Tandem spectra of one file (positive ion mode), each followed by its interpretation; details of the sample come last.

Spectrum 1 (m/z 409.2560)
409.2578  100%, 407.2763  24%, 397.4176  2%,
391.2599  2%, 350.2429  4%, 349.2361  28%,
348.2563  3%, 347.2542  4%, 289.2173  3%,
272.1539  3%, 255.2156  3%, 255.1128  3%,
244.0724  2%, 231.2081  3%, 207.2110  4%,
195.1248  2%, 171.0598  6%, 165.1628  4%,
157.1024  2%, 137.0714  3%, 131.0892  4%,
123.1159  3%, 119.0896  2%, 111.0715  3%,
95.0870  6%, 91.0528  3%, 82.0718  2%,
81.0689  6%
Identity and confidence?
By mass alone: 165.1628 C12H21+, 123.1159 C9H15+, 81.0689 C6H9+. tR 5.6 min.

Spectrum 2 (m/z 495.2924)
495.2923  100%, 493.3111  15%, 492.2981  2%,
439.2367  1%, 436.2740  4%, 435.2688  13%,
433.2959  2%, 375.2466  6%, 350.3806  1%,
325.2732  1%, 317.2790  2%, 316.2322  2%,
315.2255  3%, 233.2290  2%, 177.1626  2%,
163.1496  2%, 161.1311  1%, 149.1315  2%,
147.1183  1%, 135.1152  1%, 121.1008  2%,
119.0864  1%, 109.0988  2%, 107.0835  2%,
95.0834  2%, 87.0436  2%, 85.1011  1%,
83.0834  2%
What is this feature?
Tentative composition C25H44NaO8+. tR 5.5 min.
Peaks:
85.1011 = C6H13+
87.0436 = C4H7O2+
121.1008 = C9H13+
135.1152 = C10H15+
149.1315 = C11H17+
161.1311 = C12H17+
177.1626 = C13H21+
317.2790 = C20H38NaO+
325.2732 = C20H37O3+
375.2466 = C21H36NaO4+
435.2688 = C23H40NaO6+
495.2923 = C25H44NaO8+ (precursor)

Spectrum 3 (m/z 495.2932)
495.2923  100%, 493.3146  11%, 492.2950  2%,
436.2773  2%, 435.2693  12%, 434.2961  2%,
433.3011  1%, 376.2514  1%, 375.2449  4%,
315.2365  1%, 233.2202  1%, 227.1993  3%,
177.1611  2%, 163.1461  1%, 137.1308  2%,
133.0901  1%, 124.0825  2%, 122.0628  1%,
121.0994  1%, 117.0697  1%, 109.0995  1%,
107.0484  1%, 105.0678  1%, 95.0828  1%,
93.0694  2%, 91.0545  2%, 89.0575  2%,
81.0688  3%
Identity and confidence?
Tentative composition C25H44NaO8+. tR 5.6 min.
Peaks:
81.0688 = C6H9+
91.0545 = C7H7+
93.0694 = C7H9+
107.0484 = C7H7O+
117.0697 = C9H9+
137.1308 = C10H17+
227.1993 = C14H27O2+
435.2693 = C23H40NaO6+
495.2923 = C25H44NaO8+ (precursor)

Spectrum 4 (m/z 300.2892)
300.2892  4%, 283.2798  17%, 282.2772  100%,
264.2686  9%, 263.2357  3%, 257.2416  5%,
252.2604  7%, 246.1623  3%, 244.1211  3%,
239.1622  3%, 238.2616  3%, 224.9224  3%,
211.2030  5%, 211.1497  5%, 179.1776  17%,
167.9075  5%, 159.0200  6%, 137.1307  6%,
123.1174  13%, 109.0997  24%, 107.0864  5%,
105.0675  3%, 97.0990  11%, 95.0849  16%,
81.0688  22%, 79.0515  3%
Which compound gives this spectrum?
C18H38NO2+; most likely C18H37NO2 as [M+H]+. No structure assigned. tR 5.0 min.
Peaks:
81.0688 = C6H9+
95.0849 = C7H11+
109.0997 = C8H13+
264.2686 = C18H34N+
282.2772 = C18H36NO+
300.2892 = C18H38NO2+ (precursor)

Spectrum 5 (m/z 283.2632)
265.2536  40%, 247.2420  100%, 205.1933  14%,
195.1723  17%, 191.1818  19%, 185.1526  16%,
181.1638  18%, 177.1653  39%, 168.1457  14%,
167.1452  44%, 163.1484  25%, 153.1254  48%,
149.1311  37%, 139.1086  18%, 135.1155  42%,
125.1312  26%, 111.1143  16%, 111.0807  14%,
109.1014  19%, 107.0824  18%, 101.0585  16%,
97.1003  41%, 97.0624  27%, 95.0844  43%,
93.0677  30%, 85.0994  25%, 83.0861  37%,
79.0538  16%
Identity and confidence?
Composition C18H35O2+; not identified further. This scan alone may not settle the call. tR 5.3 min.

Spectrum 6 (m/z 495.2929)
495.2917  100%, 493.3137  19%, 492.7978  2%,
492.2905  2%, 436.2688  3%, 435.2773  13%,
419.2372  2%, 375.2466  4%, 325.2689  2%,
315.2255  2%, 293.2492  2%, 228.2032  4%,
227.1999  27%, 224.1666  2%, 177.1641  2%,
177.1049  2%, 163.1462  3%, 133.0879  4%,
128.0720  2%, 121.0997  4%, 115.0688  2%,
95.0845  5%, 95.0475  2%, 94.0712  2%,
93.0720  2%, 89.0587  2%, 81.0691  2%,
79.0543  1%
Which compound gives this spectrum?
Tentative composition C25H44NaO8+. This scan alone may not settle the call. tR 5.6 min.

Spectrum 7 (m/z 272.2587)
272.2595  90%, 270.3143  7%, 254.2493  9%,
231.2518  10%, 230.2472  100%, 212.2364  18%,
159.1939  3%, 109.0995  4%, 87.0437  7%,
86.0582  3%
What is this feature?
Mass differences fit C2H2O to 230.2472, C2H4O2 to 212.2364. Formula candidates: C16H34NO2+ (39% of fragment height). Top candidate: [M+H]+ of C16H33NO2. Under C16H34NO2+: assigned ions: 230.2472 C14H32NO+, 212.2364 C14H30N+, 87.0437 C4H7O2+. tR 4.8 min.

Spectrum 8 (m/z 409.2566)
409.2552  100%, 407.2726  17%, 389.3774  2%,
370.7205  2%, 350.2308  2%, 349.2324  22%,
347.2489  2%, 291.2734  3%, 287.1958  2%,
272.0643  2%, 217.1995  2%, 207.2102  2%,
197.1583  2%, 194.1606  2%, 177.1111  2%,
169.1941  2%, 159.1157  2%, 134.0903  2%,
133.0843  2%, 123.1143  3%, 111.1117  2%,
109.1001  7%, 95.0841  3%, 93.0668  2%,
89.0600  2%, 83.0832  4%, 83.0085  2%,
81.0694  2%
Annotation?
Tentative composition C21H38NaO6+. This scan alone may not settle the call. tR 5.6 min.
Peaks:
81.0694 = C6H9+
95.0841 = C7H11+
109.1001 = C8H13+
159.1157 = C12H15+
169.1941 = C12H25+
207.2102 = C15H27+
287.1958 = C17H28NaO2+
349.2324 = C19H34NaO4+
409.2552 = C21H38NaO6+ (precursor)

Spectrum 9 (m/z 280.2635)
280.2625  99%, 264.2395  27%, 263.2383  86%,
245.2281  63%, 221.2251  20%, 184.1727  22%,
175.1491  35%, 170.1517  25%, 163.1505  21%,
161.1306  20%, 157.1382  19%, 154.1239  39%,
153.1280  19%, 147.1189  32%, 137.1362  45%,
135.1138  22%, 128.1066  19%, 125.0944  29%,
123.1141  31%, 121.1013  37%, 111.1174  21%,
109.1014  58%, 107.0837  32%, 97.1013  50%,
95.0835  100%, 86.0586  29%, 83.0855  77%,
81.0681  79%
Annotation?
Composition C18H34NO+; not identified further. This scan alone may not settle the call. Some main peaks are unassigned, so the spectrum may be mixed. tR 5.7 min.

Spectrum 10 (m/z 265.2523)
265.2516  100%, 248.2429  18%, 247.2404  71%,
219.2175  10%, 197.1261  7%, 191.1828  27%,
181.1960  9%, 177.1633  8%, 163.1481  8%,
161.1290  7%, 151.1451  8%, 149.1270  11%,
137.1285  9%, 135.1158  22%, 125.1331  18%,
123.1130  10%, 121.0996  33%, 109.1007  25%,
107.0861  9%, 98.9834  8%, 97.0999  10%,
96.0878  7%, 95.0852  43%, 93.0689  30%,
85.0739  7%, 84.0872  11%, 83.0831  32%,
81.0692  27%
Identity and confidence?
Composition C18H33O+; not identified further. Class: Fatty Acyls. tR 5.3 min.
Peaks:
81.0692 = C6H9+
93.0689 = C7H9+
95.0852 = C7H11+
97.0999 = C7H13+
109.1007 = C8H13+
121.0996 = C9H13+
135.1158 = C10H15+
163.1481 = C12H19+
177.1633 = C13H21+
247.2404 = C18H31+
265.2516 = C18H33O+ (precursor)

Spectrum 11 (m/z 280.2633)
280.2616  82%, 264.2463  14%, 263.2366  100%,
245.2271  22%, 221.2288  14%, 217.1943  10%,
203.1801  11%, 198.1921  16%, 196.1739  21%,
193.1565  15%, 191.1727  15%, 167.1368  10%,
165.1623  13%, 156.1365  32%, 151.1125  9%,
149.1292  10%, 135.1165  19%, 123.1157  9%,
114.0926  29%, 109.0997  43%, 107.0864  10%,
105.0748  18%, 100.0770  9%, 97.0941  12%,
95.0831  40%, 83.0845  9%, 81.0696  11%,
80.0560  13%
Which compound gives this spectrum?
Composition C18H34NO+; not identified further. tR 5.9 min.

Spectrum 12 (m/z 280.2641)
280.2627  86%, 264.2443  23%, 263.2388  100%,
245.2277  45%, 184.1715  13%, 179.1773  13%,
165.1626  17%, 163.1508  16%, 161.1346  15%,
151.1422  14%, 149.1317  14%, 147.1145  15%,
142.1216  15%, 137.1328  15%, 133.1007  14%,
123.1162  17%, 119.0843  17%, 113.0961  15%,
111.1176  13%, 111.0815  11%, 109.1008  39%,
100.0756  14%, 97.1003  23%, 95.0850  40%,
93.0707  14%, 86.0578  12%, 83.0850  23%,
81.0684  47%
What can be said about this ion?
Tentative composition C18H34NO+. tR 5.7 min.

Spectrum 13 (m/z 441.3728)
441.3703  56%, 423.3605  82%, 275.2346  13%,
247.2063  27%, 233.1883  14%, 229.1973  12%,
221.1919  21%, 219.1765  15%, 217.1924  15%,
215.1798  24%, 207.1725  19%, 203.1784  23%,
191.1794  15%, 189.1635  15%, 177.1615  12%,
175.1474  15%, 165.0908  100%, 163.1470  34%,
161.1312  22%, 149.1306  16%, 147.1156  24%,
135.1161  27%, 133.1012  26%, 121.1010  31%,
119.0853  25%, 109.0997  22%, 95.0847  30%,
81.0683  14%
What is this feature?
Tentatively Soyaspongenol C, CC1(C)C=CC2(C)CCC3(C)C(=CCC4C5(C)CCC(O)C(C)(CO)C5CCC43C)C2C1 or a related isomer (C30H48O2, [M+H]+). tR 5.5 min.
Peaks:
95.0847 = C7H11+
109.0997 = C8H13+
119.0853 = C9H11+
121.1010 = C9H13+
133.1012 = C10H13+
135.1161 = C10H15+
147.1156 = C11H15+
161.1312 = C12H17+
163.1470 = C12H19+
165.0908 = C10H13O2+
175.1474 = C13H19+
189.1635 = C14H21+
191.1794 = C14H23+
203.1784 = C15H23+
207.1725 = C14H23O+
233.1883 = C16H25O+
275.2346 = C19H31O+
423.3605 = C30H47O+
441.3703 = C30H49O2+ (precursor)
Chance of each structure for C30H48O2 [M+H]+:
Soyaspongenol C, CC1(C)C=CC2(C)CCC3(C)C(=CCC4C5(C)CCC(O)C(C)(CO)C5CCC43C)C2C1: 0.36
allobetulone, CC1(C)CCC23CCC4(C)C(CCC5C6(C)CCC(=O)C(C)(C)C6CCC54C)C2C1OC3: 0.08
CC1(C)CCC23CCC4(C)C(CCC5C6(C)CC(=O)CC(C)(C)C6CCC54C)C2C1OC3: 0.06
other: 0.50

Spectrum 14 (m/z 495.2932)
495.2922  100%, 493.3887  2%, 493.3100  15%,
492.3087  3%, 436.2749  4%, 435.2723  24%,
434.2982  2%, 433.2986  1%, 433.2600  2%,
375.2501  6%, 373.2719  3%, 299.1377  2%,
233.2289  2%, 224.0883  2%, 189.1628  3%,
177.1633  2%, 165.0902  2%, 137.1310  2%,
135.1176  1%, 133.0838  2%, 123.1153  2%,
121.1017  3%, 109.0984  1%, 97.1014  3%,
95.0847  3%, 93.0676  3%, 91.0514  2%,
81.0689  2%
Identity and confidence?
Tentative composition C25H44NaO8+. This scan alone may not settle the call. tR 5.5 min.
Peaks:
81.0689 = C6H9+
95.0847 = C7H11+
97.1014 = C7H13+
123.1153 = C9H15+
137.1310 = C10H17+
165.0902 = C10H13O2+
177.1633 = C13H21+
189.1628 = C14H21+
373.2719 = C24H37O3+
495.2922 = C25H44NaO8+ (precursor)

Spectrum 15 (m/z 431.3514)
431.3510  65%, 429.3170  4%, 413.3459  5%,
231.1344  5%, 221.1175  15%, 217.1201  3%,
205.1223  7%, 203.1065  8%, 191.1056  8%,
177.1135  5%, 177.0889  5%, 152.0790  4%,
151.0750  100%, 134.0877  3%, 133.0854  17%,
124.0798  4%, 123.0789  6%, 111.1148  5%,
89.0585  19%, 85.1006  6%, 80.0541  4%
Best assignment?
C28H47O3+; most likely C28H46O3 as [M+H]+. No structure assigned. Class: Prenol lipids. tR 5.7 min.
Peaks:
85.1006 = C6H13+
123.0789 = C8H11O+
151.0750 = C9H11O2+
191.1056 = C12H15O2+
203.1065 = C13H15O2+
205.1223 = C13H17O2+
221.1175 = C13H17O3+
431.3510 = C28H47O3+ (precursor)
Chance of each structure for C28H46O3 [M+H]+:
Cc1c(O)cc2c(c1C)OC(C)(C(=O)CCC(C)CCCC(C)CCCC(C)C)CC2 (in silico): 0.08
Cc1c(O)cc2c(c1C)OC(C)(CCCC(C)CCCC(C)CCCC(C)C)CC2=O: 0.04
other: 0.88

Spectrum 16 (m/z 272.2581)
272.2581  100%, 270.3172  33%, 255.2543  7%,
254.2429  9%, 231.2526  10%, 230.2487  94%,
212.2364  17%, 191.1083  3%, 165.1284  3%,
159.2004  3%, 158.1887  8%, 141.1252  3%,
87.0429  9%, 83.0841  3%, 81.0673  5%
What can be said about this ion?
Composition C16H34NO2+; not identified further. This scan alone may not settle the call. tR 4.9 min.

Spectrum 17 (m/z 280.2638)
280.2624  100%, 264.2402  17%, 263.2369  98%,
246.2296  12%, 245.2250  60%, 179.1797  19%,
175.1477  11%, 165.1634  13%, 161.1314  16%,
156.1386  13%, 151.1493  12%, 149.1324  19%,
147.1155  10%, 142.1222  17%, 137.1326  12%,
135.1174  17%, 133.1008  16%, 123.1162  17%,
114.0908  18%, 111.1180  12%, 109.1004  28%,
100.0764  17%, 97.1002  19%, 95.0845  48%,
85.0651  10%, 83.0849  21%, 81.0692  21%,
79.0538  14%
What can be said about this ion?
Probably FA 18:2 amide, C18H33NO, as [M+H]+. tR 5.7 min.
Peaks:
79.0538 = C6H7+
81.0692 = C6H9+
83.0849 = C6H11+
85.0651 = C5H9O+
95.0845 = C7H11+
97.1002 = C7H13+
109.1004 = C8H13+
114.0908 = C6H12NO+
123.1162 = C9H15+
133.1008 = C10H13+
137.1326 = C10H17+
142.1222 = C8H16NO+
147.1155 = C11H15+
149.1324 = C11H17+
165.1634 = C12H21+
245.2250 = C18H29+
263.2369 = C18H31O+
280.2624 = C18H34NO+ (precursor)

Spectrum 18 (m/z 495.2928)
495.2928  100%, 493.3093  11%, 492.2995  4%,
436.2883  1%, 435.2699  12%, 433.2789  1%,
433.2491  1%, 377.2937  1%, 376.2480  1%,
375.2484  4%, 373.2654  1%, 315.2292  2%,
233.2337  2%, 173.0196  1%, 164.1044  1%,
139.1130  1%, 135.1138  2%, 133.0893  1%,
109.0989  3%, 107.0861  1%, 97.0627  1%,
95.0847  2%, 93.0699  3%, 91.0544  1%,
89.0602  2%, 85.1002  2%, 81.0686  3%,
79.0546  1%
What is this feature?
Tentative composition C25H44NaO8+. tR 5.5 min.
Peaks:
79.0546 = C6H7+
81.0686 = C6H9+
85.1002 = C6H13+
89.0602 = C4H9O2+
91.0544 = C7H7+
93.0699 = C7H9+
95.0847 = C7H11+
97.0627 = C4H10NaO+
315.2292 = C19H32NaO2+
375.2484 = C21H36NaO4+
433.2789 = C22H41O8+
435.2699 = C23H40NaO6+
495.2928 = C25H44NaO8+ (precursor)

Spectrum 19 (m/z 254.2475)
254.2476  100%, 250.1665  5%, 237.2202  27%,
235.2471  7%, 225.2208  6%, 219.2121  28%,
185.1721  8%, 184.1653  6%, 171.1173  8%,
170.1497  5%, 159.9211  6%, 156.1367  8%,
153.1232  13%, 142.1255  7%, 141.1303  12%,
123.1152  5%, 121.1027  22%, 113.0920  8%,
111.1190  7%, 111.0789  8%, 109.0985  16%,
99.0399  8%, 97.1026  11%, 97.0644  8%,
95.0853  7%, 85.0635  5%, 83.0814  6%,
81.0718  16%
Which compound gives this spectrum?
Tentative composition C16H32NO+. tR 5.5 min.

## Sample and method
Organism: Homo sapiens
Instrument: maXis
Sample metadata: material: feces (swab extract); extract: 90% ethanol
Title: AMG 500 09202016
Accession: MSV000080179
